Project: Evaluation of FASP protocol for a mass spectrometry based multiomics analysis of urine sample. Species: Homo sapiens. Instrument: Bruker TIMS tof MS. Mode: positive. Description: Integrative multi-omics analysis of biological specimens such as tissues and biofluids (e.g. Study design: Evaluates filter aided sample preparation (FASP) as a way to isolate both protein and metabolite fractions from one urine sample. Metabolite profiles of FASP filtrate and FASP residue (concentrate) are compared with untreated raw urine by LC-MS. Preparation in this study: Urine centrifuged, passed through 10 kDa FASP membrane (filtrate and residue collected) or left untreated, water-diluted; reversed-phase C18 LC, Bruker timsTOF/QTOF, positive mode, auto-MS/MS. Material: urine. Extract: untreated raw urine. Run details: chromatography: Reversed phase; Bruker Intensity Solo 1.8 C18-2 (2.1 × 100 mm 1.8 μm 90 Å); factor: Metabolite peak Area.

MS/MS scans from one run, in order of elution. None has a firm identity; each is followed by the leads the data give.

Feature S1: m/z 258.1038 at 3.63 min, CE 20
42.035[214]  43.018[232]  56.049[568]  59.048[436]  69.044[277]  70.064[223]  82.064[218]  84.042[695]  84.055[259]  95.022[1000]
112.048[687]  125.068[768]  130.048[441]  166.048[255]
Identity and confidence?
Best ion formula, uncertain: C10H16N3O5+. A better scan would help confirm this. The spectrum may be mixed.

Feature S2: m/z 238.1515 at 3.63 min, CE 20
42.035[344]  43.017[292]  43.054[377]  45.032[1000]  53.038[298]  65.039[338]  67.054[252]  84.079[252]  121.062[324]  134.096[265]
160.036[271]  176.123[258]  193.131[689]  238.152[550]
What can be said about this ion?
Best ion formula, uncertain: C12H20N3O2+. A better scan would help confirm this.

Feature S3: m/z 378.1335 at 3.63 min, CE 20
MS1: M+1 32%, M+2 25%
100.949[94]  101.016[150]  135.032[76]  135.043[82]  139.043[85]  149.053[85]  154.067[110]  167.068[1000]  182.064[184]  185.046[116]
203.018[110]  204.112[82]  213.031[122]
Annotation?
Best ion formula, uncertain: C15H24NO10+. A better scan would help confirm this.

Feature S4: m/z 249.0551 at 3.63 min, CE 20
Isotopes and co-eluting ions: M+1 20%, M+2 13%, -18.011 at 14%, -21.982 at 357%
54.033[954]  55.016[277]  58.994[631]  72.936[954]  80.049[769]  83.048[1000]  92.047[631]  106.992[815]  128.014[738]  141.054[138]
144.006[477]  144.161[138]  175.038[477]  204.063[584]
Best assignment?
Small ions: 55.016 C3H3O+, 54.033 C3H4N+.

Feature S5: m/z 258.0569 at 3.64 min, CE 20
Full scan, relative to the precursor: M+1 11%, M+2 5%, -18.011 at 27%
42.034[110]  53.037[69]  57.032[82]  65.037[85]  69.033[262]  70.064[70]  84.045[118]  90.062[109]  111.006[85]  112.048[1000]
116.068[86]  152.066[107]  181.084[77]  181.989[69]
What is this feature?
Best ion formula, uncertain: C10H12NO7+. Possibly formed in the source. Some main peaks are unassigned, so the spectrum may be mixed.

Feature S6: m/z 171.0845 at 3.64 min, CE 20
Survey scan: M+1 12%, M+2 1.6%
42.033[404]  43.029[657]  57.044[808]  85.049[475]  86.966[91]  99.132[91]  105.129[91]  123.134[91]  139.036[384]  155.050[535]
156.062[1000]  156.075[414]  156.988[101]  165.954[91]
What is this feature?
Composition C6H11N4O2+; not identified further. Class: Diazines. A better scan would help confirm this.

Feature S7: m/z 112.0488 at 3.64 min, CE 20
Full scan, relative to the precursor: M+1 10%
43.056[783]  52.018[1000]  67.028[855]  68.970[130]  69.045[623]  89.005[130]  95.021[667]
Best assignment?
Tentatively Cytosine, N=c1ccnc(O)[nH]1 (C4H5N3O, [M+H]+). Class: Diazines. A better scan would help confirm this.
Structure candidates for C4H5N3O [M+H]+, most likely first: Cytosine, N=c1ccnc(O)[nH]1 60% | something else 40%

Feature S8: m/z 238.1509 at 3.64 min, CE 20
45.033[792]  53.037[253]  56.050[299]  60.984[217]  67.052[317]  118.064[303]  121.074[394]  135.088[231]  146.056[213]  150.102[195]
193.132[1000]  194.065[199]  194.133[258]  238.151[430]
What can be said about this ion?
Best ion formula, uncertain: C12H20N3O2+. A better scan would help confirm this. The spectrum may be mixed.
